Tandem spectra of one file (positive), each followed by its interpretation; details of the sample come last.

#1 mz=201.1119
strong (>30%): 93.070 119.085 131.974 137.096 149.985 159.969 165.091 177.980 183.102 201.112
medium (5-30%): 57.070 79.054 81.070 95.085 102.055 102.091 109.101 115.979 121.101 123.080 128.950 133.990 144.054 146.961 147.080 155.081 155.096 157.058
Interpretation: C10H17O4+; most likely C10H16O4 as [M+H]+. No structure assigned. Retention 1.2 min.
Fragment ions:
- 57.070: C4H9+
- 79.054: C6H7+
- 81.070: C6H9+
- 93.070: C7H9+
- 95.085: C7H11+
- 109.101: C8H13+
- 119.085: C9H11+
- 123.080: C8H11O+
- 137.096: C9H13O+
- 147.080: C10H11O+
- 165.091: C10H13O2+
- 183.102: C10H15O3+
- 201.112: C10H17O4+ precursor

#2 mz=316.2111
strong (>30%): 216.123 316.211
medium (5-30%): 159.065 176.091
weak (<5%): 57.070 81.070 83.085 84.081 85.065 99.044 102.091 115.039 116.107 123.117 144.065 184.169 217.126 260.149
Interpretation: [M+H]+ of C16H29NO5; best candidate, uncertain: COC(=O)CCC(=O)OCCN1C(C)(C)CC(O)CC1(C)C. Retention 1.2 min.
Fragment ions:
- 85.065: C5H9O+
- 102.091: C5H12NO+
- 115.039: C5H7O3+
- 123.117: C9H15+
- 159.065: C7H11O4+
- 176.091: C7H14NO4+
- 216.123: C10H18NO4+
- 316.211: C16H30NO5+ precursor
Chance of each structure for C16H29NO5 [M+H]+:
- COC(=O)CCC(=O)OCCN1C(C)(C)CC(O)CC1(C)C: 66%
- C=C(CC(=O)OC)OOCCN1C(C)(C)CC(O)CC1(C)C: 6%
- COC(=O)CCC(=O)OCCN1C(C)(C)CCC(O)C1(C)C: 3%
- not listed: 25%

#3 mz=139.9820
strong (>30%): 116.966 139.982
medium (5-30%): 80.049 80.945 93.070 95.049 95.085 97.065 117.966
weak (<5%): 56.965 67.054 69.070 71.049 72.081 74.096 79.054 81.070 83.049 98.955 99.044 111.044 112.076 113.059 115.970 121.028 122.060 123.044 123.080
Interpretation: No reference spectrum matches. No formula scored well. Retention 1.1 min.

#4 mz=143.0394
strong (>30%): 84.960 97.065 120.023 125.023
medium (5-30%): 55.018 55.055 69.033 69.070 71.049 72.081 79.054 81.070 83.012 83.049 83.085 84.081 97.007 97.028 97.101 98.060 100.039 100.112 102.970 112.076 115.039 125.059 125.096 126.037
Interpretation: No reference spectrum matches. No formula scored well. By mass alone: 98.060 C5H8NO+, 97.065 C6H9O+, 83.049 C5H7O+, 81.070 C6H9+, 79.054 C6H7+, 71.049 C4H7O+, 69.070 C5H9+, 69.033 C4H5O+. Retention 1.1 min.

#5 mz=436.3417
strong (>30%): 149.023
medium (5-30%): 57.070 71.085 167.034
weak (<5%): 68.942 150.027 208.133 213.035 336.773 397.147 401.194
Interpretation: C26H46NO4+; most likely C26H42O4 as [M+NH4]+. No structure assigned. Class: Benzene and substituted derivatives. Retention 1.0 min.
Fragment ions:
- 57.070: C4H9+
- 71.085: C5H11+
- 149.023: C8H5O3+
- 167.034: C8H7O4+
Chance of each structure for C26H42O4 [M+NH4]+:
- Dinonyl phthalate, CCCCCCCCCOC(=O)c1ccccc1C(=O)OCCCCCCCCC: 11%
- Octyl decyl phthalate, CCCCCCCCCCOC(=O)c1ccccc1C(=O)OCCCCCCCC: 5%
- 1-O-heptyl 2-O-undecyl benzene-1,2-dicarboxylate, CCCCCCCCCCCOC(=O)c1ccccc1C(=O)OCCCCCCC: 4%
- bis(2-ethylheptyl) benzene-1,2-dicarboxylate, CCCCCC(CC)COC(=O)c1ccccc1C(=O)OCC(CC)CCCCC: 3%
- not listed: 77%

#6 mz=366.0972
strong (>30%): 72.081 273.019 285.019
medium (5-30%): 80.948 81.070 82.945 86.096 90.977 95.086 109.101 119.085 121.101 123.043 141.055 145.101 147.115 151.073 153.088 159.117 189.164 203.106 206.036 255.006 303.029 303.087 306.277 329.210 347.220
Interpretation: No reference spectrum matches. Ranked ion formulas (unconfirmed): C15H21NNaO6S+ 0.14. By mass alone: 159.117 C12H15+, 145.101 C11H13+, 141.055 C7H9O3+, 119.085 C9H11+, 109.101 C8H13+, 95.086 C7H11+, 86.096 C5H12N+, 81.070 C6H9+, 72.081 C4H10N+. Retention 1.1 min.

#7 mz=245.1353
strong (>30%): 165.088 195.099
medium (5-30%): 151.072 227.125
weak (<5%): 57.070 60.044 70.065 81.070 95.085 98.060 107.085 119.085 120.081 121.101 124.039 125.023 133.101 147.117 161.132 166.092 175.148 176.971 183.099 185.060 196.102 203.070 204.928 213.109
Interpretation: Tentative composition C8H17N6O3+. Retention 1.2 min.
Fragment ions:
- 165.088: C6H9N6+
- 195.099: C7H11N6O+
- 227.125: C8H15N6O2+
Chance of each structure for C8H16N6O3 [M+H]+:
- COCNc1nc(NCO)nc(NCOC)n1: 30%
- COCN(COC)c1nc(N)nc(NCO)n1: 18%
- not listed: 52%

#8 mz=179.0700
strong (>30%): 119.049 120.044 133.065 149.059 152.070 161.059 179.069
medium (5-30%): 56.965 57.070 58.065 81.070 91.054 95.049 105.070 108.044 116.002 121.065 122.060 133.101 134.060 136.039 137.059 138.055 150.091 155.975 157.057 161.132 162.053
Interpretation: C10H11O3+; most likely C10H10O3 as [M+H]+. No structure assigned. Retention 1.2 min.
Fragment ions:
- 81.070: C6H9+
- 91.054: C7H7+
- 95.049: C6H7O+
- 105.070: C8H9+
- 119.049: C8H7O+
- 121.065: C8H9O+
- 133.065: C9H9O+
- 137.059: C8H9O2+
- 149.059: C9H9O2+
- 161.059: C10H9O2+
- 179.069: C10H11O3+ precursor

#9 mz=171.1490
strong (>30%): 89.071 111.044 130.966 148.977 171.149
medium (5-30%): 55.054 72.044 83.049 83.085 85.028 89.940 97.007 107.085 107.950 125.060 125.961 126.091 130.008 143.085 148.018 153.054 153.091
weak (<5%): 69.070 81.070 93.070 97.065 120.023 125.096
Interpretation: Ion formula C9H19N2O+; adduct and structure open. A better scan would help confirm this. Some main peaks are unassigned, so the spectrum may be mixed. Retention 1.2 min.

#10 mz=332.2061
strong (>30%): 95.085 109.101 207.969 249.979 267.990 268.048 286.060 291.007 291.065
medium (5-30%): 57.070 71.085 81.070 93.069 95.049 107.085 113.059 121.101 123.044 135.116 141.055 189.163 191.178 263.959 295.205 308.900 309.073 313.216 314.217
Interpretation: Ion formula C16H30NO6+; adduct and structure open. A better scan would help confirm this. Some main peaks are unassigned, so the spectrum may be mixed. Retention 1.2 min.

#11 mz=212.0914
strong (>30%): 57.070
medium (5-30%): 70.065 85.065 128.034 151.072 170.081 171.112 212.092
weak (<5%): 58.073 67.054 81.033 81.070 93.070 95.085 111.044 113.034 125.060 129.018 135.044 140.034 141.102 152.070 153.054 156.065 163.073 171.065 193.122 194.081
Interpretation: C10H14NO4+; most likely C10H13NO4 as [M+H]+. No structure assigned. Retention 1.0 min.
Fragment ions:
- 57.070: C4H9+
- 70.065: C4H8N+
- 85.065: C5H9O+
- 128.034: C5H6NO3+
- 170.081: C8H12NO3+
- 212.092: C10H14NO4+ precursor

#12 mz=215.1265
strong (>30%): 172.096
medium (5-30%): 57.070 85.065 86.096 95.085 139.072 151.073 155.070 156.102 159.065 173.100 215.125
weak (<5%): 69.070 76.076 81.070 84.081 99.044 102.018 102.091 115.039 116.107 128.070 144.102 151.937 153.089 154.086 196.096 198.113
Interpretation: Tentative composition C11H19O4+. A better scan would help confirm this. Some main peaks are unassigned, so the spectrum may be mixed. Retention 1.0 min.

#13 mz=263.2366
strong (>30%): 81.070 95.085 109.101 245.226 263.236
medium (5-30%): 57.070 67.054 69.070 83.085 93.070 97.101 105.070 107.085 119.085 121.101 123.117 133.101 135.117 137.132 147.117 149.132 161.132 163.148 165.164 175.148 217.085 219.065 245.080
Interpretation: Ion formula C18H31O+; adduct and structure open. Class: Fatty Acyls. Retention 1.2 min.
Fragment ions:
- 57.070: C4H9+
- 67.054: C5H7+
- 69.070: C5H9+
- 81.070: C6H9+
- 83.085: C6H11+
- 93.070: C7H9+
- 95.085: C7H11+
- 97.101: C7H13+
- 105.070: C8H9+
- 107.085: C8H11+
- 109.101: C8H13+
- 119.085: C9H11+
- 123.117: C9H15+
- 133.101: C10H13+
- 135.117: C10H15+
- 137.132: C10H17+
- 147.117: C11H15+
- 149.132: C11H17+
- 161.132: C12H17+
- 163.148: C12H19+
- 165.164: C12H21+
- 175.148: C13H19+
- 245.226: C18H29+
- 263.236: C18H31O+ precursor

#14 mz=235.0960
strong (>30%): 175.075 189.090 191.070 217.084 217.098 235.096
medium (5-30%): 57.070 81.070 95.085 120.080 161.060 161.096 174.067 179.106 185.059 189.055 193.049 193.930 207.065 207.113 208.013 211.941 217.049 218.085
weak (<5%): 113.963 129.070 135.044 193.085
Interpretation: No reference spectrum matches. No formula scored well. Precursor loses C2H4 to 207.065, CH2O2 to 189.090, C2H4O2 to 175.075, C2H2O3 to 161.096. By mass alone: 95.085 C7H11+, 81.070 C6H9+, 57.070 C4H9+. Retention 1.0 min.

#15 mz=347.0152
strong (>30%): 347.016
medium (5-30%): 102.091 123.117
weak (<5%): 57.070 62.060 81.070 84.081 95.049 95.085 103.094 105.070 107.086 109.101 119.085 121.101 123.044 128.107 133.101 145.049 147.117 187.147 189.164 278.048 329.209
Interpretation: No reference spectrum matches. No formula scored well. By mass alone: 123.117 C9H15+, 109.101 C8H13+, 102.091 C5H12NO+, 95.049 C6H7O+, 81.070 C6H9+, 62.060 C2H8NO+. Retention 1.1 min.

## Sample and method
Source: Alternaria
Mass spectrometer: Q Exactive
Material: fungal culture extract
Method: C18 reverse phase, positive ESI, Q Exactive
Time: 3 weeks
Extract: ethyl acetate
Project: Chemical and Genetic Fungal Diversity
MassIVE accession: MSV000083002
